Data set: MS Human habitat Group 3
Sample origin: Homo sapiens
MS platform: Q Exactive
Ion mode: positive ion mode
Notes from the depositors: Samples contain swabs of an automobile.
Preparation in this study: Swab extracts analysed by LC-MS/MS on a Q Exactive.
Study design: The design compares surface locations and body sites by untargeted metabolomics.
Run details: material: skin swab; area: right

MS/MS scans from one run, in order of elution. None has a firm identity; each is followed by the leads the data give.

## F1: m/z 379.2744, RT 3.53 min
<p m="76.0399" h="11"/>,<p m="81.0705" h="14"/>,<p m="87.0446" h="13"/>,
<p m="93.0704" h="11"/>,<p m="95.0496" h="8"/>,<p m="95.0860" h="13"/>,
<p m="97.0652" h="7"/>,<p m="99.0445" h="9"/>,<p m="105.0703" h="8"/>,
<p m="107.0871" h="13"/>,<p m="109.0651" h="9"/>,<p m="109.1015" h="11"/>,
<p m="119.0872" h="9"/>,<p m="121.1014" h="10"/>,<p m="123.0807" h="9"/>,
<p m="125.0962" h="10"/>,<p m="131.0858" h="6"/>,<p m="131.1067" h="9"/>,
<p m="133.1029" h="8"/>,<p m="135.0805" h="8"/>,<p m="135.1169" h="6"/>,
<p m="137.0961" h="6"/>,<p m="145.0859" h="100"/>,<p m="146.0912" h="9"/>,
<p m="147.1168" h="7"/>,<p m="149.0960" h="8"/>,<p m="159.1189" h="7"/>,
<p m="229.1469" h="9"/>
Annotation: Small ions: 147.1168 C11H15+, 135.1169 C10H15+, 131.0858 C10H11+, 123.0807 C8H11O+, 121.1014 C9H13+, 109.1015 C8H13+, 109.0651 C7H9O+, 105.0703 C8H9+, 99.0445 C5H7O2+, 97.0652 C6H9O+, 95.0860 C7H11+, 95.0496 C6H7O+, 93.0704 C7H9+, 87.0446 C4H7O2+, 81.0705 C6H9+, 76.0399 C2H6NO2+.

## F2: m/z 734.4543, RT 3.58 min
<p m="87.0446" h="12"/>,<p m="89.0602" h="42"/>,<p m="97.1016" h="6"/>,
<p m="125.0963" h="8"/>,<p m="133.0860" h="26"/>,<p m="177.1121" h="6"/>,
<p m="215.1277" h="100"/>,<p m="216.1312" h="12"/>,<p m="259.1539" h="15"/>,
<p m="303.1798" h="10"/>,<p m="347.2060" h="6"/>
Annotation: Likely formula C33H64O16 ([M+NH4]+, ion C33H68NO16+).
Annotated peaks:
m/z 87.0446 C4H7O2+
m/z 89.0602 C4H9O2+
m/z 97.1016 C7H13+
m/z 125.0963 C8H13O+
m/z 177.1121 C8H17O4+
m/z 215.1277 C11H19O4+
m/z 259.1539 C13H23O5+
m/z 303.1798 C15H27O6+
m/z 347.2060 C17H31O7+

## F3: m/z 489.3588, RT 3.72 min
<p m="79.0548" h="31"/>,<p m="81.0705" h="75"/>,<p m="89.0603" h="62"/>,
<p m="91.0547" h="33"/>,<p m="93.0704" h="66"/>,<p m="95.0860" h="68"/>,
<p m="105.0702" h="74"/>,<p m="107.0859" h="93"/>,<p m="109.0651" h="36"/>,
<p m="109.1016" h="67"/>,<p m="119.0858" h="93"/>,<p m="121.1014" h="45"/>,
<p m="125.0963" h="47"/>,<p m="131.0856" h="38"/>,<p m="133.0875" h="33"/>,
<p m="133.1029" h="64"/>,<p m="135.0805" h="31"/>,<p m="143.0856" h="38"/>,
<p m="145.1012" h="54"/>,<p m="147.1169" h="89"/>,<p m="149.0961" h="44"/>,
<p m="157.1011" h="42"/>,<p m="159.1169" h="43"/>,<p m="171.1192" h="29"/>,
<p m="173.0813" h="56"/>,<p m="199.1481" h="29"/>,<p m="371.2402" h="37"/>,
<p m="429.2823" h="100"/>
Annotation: Best ion formula, uncertain: C30H49O5+. Another ion of the same compound would help confirm this.
Annotated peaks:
m/z 79.0548 C6H7+
m/z 81.0705 C6H9+
m/z 91.0547 C7H7+
m/z 93.0704 C7H9+
m/z 95.0860 C7H11+
m/z 105.0702 C8H9+
m/z 107.0859 C8H11+
m/z 109.0651 C7H9O+
m/z 109.1016 C8H13+
m/z 119.0858 C9H11+
m/z 121.1014 C9H13+
m/z 125.0963 C8H13O+
m/z 131.0856 C10H11+
m/z 135.0805 C9H11O+
m/z 143.0856 C11H11+
m/z 145.1012 C11H13+
m/z 147.1169 C11H15+
m/z 149.0961 C10H13O+
m/z 157.1011 C12H13+
m/z 159.1169 C12H15+
m/z 173.0813 C8H13O4+
m/z 199.1481 C15H19+

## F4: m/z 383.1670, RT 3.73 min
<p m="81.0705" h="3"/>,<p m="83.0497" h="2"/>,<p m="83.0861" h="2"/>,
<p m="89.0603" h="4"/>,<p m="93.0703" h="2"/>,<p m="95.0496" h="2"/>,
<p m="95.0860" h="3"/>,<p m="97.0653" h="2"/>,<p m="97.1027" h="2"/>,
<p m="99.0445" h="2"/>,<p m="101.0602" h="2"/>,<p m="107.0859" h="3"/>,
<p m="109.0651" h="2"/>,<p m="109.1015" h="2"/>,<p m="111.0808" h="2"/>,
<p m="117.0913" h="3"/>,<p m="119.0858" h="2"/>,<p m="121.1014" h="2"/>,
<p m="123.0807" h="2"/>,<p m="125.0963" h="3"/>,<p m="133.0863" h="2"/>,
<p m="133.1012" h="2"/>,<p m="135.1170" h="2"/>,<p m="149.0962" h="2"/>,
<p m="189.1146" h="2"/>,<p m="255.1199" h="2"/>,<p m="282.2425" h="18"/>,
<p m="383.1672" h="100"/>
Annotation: Likely formula C17H28O8 ([M+Na]+, ion C17H28NaO8+). Likely class: Carboxylic acids and derivatives. Another ion of the same compound would help confirm this.
Annotated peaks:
m/z 81.0705 C6H9+
m/z 83.0497 C5H7O+
m/z 83.0861 C6H11+
m/z 89.0603 C4H9O2+
m/z 93.0703 C7H9+
m/z 95.0496 C6H7O+
m/z 95.0860 C7H11+
m/z 97.0653 C6H9O+
m/z 99.0445 C5H7O2+
m/z 101.0602 C5H9O2+
m/z 107.0859 C8H11+
m/z 109.0651 C7H9O+
m/z 109.1015 C8H13+
m/z 111.0808 C7H11O+
m/z 117.0913 C6H13O2+
m/z 119.0858 C9H11+
m/z 121.1014 C9H13+
m/z 123.0807 C8H11O+
m/z 125.0963 C8H13O+
m/z 135.1170 C10H15+
m/z 149.0962 C10H13O+
m/z 255.1199 C11H20NaO5+
m/z 383.1672 C17H28NaO8+ (precursor)

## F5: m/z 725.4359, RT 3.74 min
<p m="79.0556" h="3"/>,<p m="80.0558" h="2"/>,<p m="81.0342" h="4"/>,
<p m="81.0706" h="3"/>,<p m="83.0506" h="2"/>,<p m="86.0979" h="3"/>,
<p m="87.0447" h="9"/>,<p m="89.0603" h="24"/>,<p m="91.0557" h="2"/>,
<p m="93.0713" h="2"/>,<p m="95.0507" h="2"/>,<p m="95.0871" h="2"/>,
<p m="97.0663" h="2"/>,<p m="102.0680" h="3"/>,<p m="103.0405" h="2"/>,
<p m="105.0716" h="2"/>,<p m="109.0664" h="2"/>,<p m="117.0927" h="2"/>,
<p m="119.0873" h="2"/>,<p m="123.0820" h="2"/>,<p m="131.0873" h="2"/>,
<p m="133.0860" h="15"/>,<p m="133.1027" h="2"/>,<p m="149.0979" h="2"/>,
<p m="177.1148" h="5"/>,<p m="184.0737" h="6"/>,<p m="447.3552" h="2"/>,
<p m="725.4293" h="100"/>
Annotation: Small ions: 89.0603 C4H9O2+, 87.0447 C4H7O2+, 81.0706 C6H9+, 81.0342 C5H5O+. Commonly read as 89.0603 (polyethylene glycol unit), though other structures fit.

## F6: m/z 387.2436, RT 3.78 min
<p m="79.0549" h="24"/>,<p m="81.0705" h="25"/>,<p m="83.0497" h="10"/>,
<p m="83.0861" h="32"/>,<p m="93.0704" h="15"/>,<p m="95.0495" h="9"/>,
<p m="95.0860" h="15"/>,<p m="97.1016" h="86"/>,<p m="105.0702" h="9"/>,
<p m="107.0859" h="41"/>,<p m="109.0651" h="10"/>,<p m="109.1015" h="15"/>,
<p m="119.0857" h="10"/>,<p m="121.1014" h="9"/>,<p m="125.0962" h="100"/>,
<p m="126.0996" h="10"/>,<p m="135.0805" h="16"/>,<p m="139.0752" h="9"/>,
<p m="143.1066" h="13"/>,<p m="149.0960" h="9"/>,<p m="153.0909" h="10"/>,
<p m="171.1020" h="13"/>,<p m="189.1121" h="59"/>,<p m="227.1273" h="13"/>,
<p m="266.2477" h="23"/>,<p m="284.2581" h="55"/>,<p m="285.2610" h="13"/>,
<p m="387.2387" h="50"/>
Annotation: Small ions: 121.1014 C9H13+, 119.0857 C9H11+, 109.1015 C8H13+, 109.0651 C7H9O+, 107.0859 C8H11+, 105.0702 C8H9+, 97.1016 C7H13+, 95.0860 C7H11+, 95.0495 C6H7O+, 93.0704 C7H9+, 83.0861 C6H11+, 83.0497 C5H7O+, 81.0705 C6H9+, 79.0549 C6H7+.

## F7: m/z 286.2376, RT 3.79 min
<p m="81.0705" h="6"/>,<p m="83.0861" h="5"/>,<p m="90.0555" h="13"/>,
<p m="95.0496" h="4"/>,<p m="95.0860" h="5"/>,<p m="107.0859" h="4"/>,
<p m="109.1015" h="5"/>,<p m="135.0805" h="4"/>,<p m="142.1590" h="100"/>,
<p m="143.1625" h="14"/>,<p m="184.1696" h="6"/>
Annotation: Best ion formula, uncertain: C16H32NO3+.
Annotated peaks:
m/z 81.0705 C6H9+
m/z 83.0861 C6H11+
m/z 90.0555 C3H8NO2+
m/z 95.0496 C6H7O+
m/z 95.0860 C7H11+
m/z 107.0859 C8H11+
m/z 109.1015 C8H13+
m/z 135.0805 C9H11O+
m/z 142.1590 C9H20N+
m/z 184.1696 C11H22NO+

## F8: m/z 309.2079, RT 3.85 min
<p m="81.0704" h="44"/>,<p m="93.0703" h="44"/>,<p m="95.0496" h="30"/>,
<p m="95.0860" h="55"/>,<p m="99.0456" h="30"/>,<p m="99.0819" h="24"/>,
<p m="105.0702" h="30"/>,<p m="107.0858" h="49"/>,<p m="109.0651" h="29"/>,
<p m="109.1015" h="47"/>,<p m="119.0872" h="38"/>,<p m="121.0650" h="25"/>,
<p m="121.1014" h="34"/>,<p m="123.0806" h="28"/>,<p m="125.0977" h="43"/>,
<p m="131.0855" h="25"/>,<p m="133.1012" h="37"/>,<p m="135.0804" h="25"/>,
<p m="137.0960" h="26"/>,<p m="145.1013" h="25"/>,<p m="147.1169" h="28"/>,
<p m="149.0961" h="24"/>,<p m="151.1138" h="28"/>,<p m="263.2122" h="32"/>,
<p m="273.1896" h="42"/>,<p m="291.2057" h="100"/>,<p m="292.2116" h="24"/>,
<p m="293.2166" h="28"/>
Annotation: Small ions: 147.1169 C11H15+, 145.1013 C11H13+, 131.0855 C10H11+, 121.1014 C9H13+, 121.0650 C8H9O+, 109.1015 C8H13+, 109.0651 C7H9O+, 107.0858 C8H11+, 105.0702 C8H9+, 95.0860 C7H11+, 95.0496 C6H7O+, 93.0703 C7H9+, 81.0704 C6H9+.

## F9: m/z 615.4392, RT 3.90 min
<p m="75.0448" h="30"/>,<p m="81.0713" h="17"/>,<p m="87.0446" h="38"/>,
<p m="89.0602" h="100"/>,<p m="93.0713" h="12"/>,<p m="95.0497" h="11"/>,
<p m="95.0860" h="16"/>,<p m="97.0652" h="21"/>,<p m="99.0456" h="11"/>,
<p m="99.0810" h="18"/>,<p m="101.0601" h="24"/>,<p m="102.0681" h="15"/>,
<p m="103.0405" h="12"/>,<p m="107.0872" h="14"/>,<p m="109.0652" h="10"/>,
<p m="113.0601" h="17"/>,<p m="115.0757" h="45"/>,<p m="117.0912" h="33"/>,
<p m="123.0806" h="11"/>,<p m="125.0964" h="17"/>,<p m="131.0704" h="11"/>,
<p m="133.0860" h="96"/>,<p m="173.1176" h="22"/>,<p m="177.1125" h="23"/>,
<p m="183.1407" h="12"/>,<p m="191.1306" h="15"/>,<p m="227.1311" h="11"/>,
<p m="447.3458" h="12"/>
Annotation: Small ions: 125.0964 C8H13O+, 117.0912 C6H13O2+, 115.0757 C6H11O2+, 113.0601 C6H9O2+, 109.0652 C7H9O+, 101.0601 C5H9O2+, 99.0810 C6H11O+, 97.0652 C6H9O+, 95.0860 C7H11+, 95.0497 C6H7O+, 89.0602 C4H9O2+, 87.0446 C4H7O2+, 75.0448 C3H7O2+. Commonly read as 89.0602 (polyethylene glycol unit), though other structures fit.

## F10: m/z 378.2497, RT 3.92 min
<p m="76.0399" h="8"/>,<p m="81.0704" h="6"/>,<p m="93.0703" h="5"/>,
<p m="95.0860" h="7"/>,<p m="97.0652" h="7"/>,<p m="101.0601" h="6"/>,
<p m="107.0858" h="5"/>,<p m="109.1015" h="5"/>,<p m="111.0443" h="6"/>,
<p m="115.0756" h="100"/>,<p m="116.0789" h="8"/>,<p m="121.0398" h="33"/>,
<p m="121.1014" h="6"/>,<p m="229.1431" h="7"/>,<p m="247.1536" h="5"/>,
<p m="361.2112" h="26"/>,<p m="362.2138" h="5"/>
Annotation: Small ions: 121.1014 C9H13+, 115.0756 C6H11O2+, 111.0443 C6H7O2+, 107.0858 C8H11+, 101.0601 C5H9O2+, 97.0652 C6H9O+, 95.0860 C7H11+, 81.0704 C6H9+, 76.0399 C2H6NO2+.

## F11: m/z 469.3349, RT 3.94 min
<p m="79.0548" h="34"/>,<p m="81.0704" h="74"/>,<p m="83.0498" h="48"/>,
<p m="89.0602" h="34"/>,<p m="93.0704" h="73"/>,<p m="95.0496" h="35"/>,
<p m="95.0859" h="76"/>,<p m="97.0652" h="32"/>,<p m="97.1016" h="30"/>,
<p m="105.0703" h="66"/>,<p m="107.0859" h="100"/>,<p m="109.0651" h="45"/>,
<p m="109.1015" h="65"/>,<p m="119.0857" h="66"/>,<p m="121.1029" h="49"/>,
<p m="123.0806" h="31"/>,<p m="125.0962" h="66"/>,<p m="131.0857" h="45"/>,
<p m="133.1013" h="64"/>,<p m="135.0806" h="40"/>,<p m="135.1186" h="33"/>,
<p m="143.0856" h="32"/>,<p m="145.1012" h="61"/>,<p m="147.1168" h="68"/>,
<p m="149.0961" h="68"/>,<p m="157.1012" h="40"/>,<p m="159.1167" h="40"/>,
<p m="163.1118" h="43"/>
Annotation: Small ions: 159.1167 C12H15+, 157.1012 C12H13+, 147.1168 C11H15+, 145.1012 C11H13+, 143.0856 C11H11+, 131.0857 C10H11+, 123.0806 C8H11O+, 119.0857 C9H11+, 109.1015 C8H13+, 109.0651 C7H9O+, 107.0859 C8H11+, 105.0703 C8H9+, 97.1016 C7H13+, 97.0652 C6H9O+, 95.0859 C7H11+, 95.0496 C6H7O+, 93.0704 C7H9+, 89.0602 C4H9O2+, 83.0498 C5H7O+, 81.0704 C6H9+, 79.0548 C6H7+. Commonly read as 89.0602 (polyethylene glycol unit), though other structures fit.

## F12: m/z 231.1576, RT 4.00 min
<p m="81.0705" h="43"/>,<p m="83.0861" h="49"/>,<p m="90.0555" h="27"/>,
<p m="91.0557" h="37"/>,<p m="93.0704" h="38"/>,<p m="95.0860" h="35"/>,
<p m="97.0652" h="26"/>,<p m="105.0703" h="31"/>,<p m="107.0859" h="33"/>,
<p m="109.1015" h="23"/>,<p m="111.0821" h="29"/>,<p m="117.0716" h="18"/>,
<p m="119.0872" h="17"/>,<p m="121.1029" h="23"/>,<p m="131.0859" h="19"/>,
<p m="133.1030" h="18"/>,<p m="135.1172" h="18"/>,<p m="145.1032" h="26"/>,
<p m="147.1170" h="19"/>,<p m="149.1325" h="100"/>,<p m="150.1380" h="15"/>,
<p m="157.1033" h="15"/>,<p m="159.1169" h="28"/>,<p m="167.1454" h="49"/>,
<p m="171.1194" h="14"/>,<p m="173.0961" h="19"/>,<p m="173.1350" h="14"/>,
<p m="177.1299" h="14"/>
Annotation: Small ions: 109.1015 C8H13+, 97.0652 C6H9O+, 95.0860 C7H11+.

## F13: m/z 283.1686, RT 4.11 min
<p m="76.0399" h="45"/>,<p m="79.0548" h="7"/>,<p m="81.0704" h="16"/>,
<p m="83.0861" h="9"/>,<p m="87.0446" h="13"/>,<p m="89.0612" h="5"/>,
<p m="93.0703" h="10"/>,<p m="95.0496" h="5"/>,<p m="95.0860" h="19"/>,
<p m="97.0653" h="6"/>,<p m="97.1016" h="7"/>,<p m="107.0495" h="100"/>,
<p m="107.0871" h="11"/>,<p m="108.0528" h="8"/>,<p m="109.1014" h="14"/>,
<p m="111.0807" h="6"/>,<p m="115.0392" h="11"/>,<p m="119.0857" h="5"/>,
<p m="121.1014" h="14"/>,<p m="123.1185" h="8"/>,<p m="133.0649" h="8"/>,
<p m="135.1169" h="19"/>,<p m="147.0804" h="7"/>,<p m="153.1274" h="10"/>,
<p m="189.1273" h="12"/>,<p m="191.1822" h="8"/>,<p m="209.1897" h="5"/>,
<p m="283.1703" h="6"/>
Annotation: Best ion formula, uncertain: C19H23O2+.
Annotated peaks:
m/z 79.0548 C6H7+
m/z 81.0704 C6H9+
m/z 83.0861 C6H11+
m/z 87.0446 C4H7O2+
m/z 93.0703 C7H9+
m/z 95.0496 C6H7O+
m/z 95.0860 C7H11+
m/z 97.0653 C6H9O+
m/z 97.1016 C7H13+
m/z 107.0495 C7H7O+
m/z 109.1014 C8H13+
m/z 111.0807 C7H11O+
m/z 119.0857 C9H11+
m/z 121.1014 C9H13+
m/z 133.0649 C9H9O+
m/z 135.1169 C10H15+
m/z 147.0804 C10H11O+
m/z 153.1274 C10H17O+
m/z 189.1273 C13H17O+
m/z 283.1703 C19H23O2+ (precursor)

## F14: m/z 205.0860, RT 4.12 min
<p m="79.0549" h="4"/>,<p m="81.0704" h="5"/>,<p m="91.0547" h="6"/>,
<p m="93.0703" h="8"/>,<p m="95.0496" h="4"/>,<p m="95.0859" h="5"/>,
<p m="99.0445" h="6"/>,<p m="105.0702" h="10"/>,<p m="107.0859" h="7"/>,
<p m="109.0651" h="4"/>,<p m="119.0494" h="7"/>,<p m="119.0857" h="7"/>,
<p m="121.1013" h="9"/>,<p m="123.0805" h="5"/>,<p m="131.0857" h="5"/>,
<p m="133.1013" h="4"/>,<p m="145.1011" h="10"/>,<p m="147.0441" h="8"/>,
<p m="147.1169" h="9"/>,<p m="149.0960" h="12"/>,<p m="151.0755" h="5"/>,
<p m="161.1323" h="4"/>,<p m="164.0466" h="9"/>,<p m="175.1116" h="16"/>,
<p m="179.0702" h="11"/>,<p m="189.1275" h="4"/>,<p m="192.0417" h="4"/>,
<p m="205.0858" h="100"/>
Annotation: Composition C12H13O3+; not identified further.
Annotated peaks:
m/z 79.0549 C6H7+
m/z 81.0704 C6H9+
m/z 91.0547 C7H7+
m/z 93.0703 C7H9+
m/z 95.0496 C6H7O+
m/z 99.0445 C5H7O2+
m/z 105.0702 C8H9+
m/z 107.0859 C8H11+
m/z 109.0651 C7H9O+
m/z 119.0494 C8H7O+
m/z 119.0857 C9H11+
m/z 121.1013 C9H13+
m/z 123.0805 C8H11O+
m/z 131.0857 C10H11+
m/z 147.0441 C9H7O2+
m/z 149.0960 C10H13O+
m/z 151.0755 C9H11O2+
m/z 164.0466 C9H8O3+•
m/z 179.0702 C10H11O3+
m/z 205.0858 C12H13O3+ (precursor)

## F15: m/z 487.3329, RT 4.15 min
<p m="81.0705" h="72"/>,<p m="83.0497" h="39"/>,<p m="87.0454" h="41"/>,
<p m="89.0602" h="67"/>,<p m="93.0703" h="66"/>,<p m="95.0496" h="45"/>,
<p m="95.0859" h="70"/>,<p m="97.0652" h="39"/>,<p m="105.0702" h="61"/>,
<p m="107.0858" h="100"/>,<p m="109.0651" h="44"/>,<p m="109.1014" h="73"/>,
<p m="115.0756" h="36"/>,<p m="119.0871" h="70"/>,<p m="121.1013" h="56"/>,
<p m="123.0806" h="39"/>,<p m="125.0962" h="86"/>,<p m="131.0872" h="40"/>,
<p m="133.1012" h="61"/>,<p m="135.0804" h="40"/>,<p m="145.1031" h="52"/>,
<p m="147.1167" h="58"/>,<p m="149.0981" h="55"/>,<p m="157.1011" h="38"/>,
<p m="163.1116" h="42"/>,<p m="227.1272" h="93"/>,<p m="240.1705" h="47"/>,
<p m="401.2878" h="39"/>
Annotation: Small ions: 157.1011 C12H13+, 147.1167 C11H15+, 121.1013 C9H13+, 115.0756 C6H11O2+, 109.1014 C8H13+, 109.0651 C7H9O+, 107.0858 C8H11+, 105.0702 C8H9+, 97.0652 C6H9O+, 95.0859 C7H11+, 95.0496 C6H7O+, 93.0703 C7H9+, 89.0602 C4H9O2+, 83.0497 C5H7O+, 81.0705 C6H9+. Commonly read as 89.0602 (polyethylene glycol unit), though other structures fit.

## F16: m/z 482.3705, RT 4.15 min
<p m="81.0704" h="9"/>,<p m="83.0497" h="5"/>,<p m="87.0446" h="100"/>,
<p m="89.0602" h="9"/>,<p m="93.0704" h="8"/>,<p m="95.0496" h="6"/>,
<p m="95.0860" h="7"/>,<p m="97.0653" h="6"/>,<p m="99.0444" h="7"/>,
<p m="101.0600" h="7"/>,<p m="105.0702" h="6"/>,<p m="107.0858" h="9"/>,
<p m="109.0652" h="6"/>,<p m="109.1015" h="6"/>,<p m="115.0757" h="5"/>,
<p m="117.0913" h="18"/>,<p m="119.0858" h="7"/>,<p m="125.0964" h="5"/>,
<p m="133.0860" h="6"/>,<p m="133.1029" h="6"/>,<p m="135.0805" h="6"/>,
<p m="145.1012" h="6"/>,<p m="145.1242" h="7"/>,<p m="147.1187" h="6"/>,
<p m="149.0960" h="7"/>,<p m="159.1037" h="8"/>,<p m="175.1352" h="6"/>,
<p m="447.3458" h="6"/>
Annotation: Tentative formulas, best first: C24H52NO8+ (score 0.24, explains 91%). Small ions: 145.1012 C11H13+, 125.0964 C8H13O+, 119.0858 C9H11+, 117.0913 C6H13O2+, 115.0757 C6H11O2+, 109.1015 C8H13+, 109.0652 C7H9O+, 107.0858 C8H11+, 105.0702 C8H9+, 101.0600 C5H9O2+, 99.0444 C5H7O2+, 97.0653 C6H9O+, 95.0860 C7H11+, 95.0496 C6H7O+, 93.0704 C7H9+, 89.0602 C4H9O2+, 87.0446 C4H7O2+, 83.0497 C5H7O+, 81.0704 C6H9+.

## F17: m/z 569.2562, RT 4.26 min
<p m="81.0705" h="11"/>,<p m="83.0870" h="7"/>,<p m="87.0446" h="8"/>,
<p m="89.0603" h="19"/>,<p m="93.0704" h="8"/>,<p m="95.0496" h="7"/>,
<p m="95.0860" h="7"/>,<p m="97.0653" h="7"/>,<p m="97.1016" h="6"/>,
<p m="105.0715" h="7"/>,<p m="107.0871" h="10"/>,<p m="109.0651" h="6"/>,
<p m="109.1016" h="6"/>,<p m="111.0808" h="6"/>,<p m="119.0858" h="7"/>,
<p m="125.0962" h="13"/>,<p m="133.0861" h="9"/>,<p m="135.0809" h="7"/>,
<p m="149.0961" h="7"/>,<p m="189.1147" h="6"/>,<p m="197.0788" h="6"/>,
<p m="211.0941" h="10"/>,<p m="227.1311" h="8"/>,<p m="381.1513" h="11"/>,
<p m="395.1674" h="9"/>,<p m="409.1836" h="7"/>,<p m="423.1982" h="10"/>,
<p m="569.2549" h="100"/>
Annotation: Neutral losses: C6H10O4 to 423.1982. Small ions: 135.0809 C9H11O+, 119.0858 C9H11+, 111.0808 C7H11O+, 109.1016 C8H13+, 109.0651 C7H9O+, 97.1016 C7H13+, 97.0653 C6H9O+, 95.0860 C7H11+, 95.0496 C6H7O+, 93.0704 C7H9+, 89.0603 C4H9O2+, 87.0446 C4H7O2+, 81.0705 C6H9+. Commonly read as 89.0603 (polyethylene glycol unit), though other structures fit.

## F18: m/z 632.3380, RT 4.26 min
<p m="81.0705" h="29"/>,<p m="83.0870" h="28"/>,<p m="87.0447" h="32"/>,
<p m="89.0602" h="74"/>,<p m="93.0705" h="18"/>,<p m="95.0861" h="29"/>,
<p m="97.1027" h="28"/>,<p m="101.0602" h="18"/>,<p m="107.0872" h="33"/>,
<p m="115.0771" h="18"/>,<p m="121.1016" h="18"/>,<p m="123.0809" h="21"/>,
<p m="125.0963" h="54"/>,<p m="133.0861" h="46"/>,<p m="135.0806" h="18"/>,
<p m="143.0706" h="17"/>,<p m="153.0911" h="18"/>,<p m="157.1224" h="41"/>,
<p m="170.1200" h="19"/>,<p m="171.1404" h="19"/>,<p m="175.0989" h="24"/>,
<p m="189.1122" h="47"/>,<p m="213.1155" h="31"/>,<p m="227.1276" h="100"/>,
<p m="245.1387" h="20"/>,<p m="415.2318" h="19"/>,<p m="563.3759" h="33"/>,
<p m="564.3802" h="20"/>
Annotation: Small ions: 143.0706 C7H11O3+, 125.0963 C8H13O+, 123.0809 C8H11O+, 121.1016 C9H13+, 101.0602 C5H9O2+, 95.0861 C7H11+, 93.0705 C7H9+, 89.0602 C4H9O2+, 87.0447 C4H7O2+, 81.0705 C6H9+. Commonly read as 89.0602 (polyethylene glycol unit), though other structures fit.

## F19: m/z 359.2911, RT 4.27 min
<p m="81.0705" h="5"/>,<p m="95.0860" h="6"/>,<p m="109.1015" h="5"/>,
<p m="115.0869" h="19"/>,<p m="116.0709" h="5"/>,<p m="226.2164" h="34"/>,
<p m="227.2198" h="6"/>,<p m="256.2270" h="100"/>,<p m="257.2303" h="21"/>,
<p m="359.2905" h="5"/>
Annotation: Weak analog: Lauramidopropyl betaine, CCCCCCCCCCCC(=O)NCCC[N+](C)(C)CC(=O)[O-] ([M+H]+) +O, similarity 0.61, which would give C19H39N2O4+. Tentative formulas, best first: C19H39N2O4+ (score 0.15, explains 78%). Small ions: 115.0869 C5H11N2O+, 109.1015 C8H13+, 95.0860 C7H11+.
